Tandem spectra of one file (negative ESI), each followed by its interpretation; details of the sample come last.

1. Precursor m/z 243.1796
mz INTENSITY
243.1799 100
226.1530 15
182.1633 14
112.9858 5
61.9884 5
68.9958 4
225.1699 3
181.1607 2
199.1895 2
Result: Tentative composition C13H24NO3-. The selected precursor is its M+1 isotope peak. Observed at 1.3 min. Collision energy 57.

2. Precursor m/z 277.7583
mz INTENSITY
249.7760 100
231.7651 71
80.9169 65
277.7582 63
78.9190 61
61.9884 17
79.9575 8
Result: Likely inorganic or metal-containing ion. Observed at 4.2 min. Collision energy 57.

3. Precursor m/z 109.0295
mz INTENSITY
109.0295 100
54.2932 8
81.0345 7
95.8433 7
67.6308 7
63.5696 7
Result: Composition C6H5O2-; not identified further. This scan alone may not settle the call. Observed at 1.5 min. Collision energy 57.

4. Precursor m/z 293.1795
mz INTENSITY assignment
96.9601 100 HO4S-
293.1793 67 C14H29O4S- precursor
79.9574 12
221.1546 5 C14H21O2-
236.1055 4
Result: [M-H]- of C14H30O4S; a weak lead is Myristyl sulfate, CCCCCCCCCCCCCCOS(=O)(=O)O or something close to it. Likely class: Organic sulfuric acids and derivatives. Observed at 1.1 min. Collision energy 57.
Ranked candidates for C14H30O4S [M-H]-: Myristyl sulfate, CCCCCCCCCCCCCCOS(=O)(=O)O, p=0.51 | sodium-tetradecyl-sulfate, CCCCC(CC)CCC(CC(C)C)OS(=O)(=O)O, p=0.11 | other, p=0.38

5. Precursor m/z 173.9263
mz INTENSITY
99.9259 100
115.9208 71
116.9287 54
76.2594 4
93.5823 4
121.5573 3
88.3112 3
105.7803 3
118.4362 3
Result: Likely metal adduct ion. Observed at 1.5 min. Collision energy 57.

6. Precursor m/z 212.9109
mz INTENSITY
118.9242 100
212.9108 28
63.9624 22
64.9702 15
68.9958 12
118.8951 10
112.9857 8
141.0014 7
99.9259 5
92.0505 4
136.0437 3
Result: Likely inorganic or metal-containing ion. Observed at 1.3 min. Collision energy 57.

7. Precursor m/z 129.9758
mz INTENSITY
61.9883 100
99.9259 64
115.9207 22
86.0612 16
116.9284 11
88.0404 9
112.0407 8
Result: Unassigned. The spectrum may be mixed. Observed at 9.1 min. Collision energy 57.

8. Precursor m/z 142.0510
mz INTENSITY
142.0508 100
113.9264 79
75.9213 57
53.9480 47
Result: Tentative composition C6H8NO3-. Much of the strong signal is not assigned to this ion. Observed at 9.1 min. Collision energy 57.

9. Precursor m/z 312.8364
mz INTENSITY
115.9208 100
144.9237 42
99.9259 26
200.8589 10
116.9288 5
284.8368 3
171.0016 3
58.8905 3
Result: Likely inorganic or metal-containing ion. Observed at 7.5 min. Collision energy 57.

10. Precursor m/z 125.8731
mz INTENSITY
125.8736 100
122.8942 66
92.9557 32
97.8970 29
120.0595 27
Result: Likely inorganic or metal-containing ion. Observed at 6.7 min. Collision energy 57.

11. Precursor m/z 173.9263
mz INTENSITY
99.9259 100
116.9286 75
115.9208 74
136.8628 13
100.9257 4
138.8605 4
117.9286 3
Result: Likely metal adduct ion. Observed at 6.7 min. Collision energy 57.

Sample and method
Organism listed for the study: Eggerthella lenta
MS platform: Thermo Q Exactive HF hybrid Orbitrap
Sample: time point: TP3; sample: HR_c_TP3i_3; strain: c; arg group: HR; material: Bacterial culture supernatant; chromatography: HILIC; ACQUITY UPLC BEH Amide (150 x 2.1mm,1.7um)
Title: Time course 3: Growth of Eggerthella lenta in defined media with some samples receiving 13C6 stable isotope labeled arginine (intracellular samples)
